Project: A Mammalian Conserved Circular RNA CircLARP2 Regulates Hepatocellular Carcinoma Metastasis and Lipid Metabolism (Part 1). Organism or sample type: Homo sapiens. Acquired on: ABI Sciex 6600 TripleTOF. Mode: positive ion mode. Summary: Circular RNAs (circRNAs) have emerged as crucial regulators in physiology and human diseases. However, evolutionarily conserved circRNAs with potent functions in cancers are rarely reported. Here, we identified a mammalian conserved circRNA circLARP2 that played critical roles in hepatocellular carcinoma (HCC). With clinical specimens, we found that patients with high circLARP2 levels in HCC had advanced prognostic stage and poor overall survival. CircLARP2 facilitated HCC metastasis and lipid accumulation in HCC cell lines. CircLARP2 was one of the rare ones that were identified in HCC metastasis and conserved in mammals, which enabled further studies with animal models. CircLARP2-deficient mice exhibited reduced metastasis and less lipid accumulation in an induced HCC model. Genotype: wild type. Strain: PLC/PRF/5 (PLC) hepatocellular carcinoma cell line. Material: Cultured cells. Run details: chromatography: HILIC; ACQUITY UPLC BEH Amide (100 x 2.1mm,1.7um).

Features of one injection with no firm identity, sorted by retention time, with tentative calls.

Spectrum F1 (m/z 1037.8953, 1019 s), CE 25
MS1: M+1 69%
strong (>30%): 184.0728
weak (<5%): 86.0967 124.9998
Tentatively CCCCCCCCC=CCCCCCCCCCCCC(=O)NC(COP(=O)([O-])OCC[N+](C)(C)C)C(C=CCCCCCCCCCCCC)OC(=O)CCCCCCCCCCCCCCCCC or a related isomer (C62H121N2O7P, [M+H]+). Likely class: Sphingolipids.
Fragment ions: 86.0967 = C5H12N+ | 184.0728 = C5H15NO4P+

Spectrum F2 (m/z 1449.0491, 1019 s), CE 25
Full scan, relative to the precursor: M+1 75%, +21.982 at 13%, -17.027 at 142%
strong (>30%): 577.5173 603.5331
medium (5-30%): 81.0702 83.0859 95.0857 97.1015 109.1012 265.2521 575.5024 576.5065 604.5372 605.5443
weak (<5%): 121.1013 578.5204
Ion formula C79H152NO17P2+; adduct and structure open. Some main peaks are unassigned, so the spectrum may be mixed.

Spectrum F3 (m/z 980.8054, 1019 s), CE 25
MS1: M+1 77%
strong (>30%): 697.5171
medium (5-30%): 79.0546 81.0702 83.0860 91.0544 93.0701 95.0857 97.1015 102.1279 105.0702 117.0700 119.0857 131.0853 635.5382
Tentative composition C65H106NO5+. This ion alone may not settle the call.
Fragment ions: 79.0546 = C6H7+ | 81.0702 = C6H9+ | 83.0860 = C6H11+ | 91.0544 = C7H7+ | 93.0701 = C7H9+ | 95.0857 = C7H11+ | 97.1015 = C7H13+ | 102.1279 = C6H16N+ | 105.0702 = C8H9+ | 117.0700 = C9H9+ | 119.0857 = C9H11+ | 131.0853 = C10H11+ | 635.5382 = C43H71O3+ | 697.5171 = C47H69O4+

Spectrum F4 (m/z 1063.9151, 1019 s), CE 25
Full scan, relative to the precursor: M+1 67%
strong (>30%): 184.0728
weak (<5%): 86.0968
Tentatively CCCCCCCCC=CCCCCCCCCCCCCCC(=O)OC(C=CCCCCCCCCCCCCC)C(COP(=O)([O-])OCC[N+](C)(C)C)NC(=O)CCCCCC=CCCCCCCCCC or a related isomer (C64H123N2O7P, [M+H]+).
Fragment ions: 184.0728 = C5H15NO4P+

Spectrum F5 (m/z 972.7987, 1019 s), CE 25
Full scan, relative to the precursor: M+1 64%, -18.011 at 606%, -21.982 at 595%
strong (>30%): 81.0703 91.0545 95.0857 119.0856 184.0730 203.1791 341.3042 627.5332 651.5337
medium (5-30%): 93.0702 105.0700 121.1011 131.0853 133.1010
By mass alone: 133.1010 C10H13+, 131.0853 C10H11+, 121.1011 C9H13+, 119.0856 C9H11+, 105.0700 C8H9+, 95.0857 C7H11+, 93.0702 C7H9+, 91.0545 C7H7+, 81.0703 C6H9+. Commonly read as 91.0545 (benzyl or tropylium), though other structures fit.

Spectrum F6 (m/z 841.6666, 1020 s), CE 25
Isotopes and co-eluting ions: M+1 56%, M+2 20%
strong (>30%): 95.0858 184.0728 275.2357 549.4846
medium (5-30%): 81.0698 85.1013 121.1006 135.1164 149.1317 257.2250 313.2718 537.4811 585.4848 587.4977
By mass alone: 135.1164 C10H15+, 95.0858 C7H11+, 85.1013 C6H13+, 81.0698 C6H9+.

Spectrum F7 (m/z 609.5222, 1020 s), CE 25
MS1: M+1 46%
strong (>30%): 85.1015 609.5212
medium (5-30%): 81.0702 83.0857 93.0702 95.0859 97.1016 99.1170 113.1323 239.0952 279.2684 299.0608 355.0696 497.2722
Tentative composition C41H69O3+. This ion alone may not settle the call.
Fragment ions: 81.0702 = C6H9+ | 83.0857 = C6H11+ | 85.1015 = C6H13+ | 93.0702 = C7H9+ | 95.0859 = C7H11+ | 97.1016 = C7H13+ | 99.1170 = C7H15+ | 113.1323 = C8H17+ | 279.2684 = C19H35O+ | 609.5212 = precursor

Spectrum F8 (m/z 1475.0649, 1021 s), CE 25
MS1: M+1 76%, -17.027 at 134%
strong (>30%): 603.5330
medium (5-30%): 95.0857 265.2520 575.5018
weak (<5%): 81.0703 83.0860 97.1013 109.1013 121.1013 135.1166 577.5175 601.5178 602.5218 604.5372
Ion formula C81H154NO17P2+; adduct and structure open. Some main peaks are unassigned, so the spectrum may be mixed.
